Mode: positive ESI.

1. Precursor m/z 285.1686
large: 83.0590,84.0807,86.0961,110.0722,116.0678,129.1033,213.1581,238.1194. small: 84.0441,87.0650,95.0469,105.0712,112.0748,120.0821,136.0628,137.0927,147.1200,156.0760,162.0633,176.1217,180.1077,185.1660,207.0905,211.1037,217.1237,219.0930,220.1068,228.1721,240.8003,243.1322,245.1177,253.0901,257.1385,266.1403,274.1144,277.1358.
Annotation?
Tentative composition C11H21N6O3+. The call may need more than this one scan. Estimated probability 0.53. RT = 72 s.
Assigned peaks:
- 84.0441: C4H6NO+
- 84.0807: C5H10N+
- 86.0961: C5H12N+
- 110.0722: C5H8N3+
- 129.1033: C6H13N2O+
- 136.0628: C5H6N5+
- 137.0927: C4H13N2O3+
- 220.1068: C9H12N6O+•

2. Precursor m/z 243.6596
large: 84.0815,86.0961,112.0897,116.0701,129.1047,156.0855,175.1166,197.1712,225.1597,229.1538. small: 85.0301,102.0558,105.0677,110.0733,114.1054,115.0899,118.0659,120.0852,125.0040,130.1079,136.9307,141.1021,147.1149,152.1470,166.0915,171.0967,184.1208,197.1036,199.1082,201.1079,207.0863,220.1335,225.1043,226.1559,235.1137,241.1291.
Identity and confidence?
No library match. No confident formula. RT = 74 s

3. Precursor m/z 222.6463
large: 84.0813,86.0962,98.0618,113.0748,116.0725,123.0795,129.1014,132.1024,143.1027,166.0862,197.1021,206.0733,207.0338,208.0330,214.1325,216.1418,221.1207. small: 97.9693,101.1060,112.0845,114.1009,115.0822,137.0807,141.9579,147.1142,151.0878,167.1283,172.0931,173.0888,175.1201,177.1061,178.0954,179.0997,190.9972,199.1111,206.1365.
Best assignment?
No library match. No confident formula. RT = 73 s

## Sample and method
Species: Eggerthella lenta
MS platform: maXis
Preparation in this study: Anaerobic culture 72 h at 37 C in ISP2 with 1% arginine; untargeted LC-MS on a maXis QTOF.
Strain: CC82BHI2
Method: maXis
Medium: ISP2 with 1% arginine
Time: 72 h
Setting: anaerobic, 37 C
Title: UCSF E lenta cultures of 30 isolates
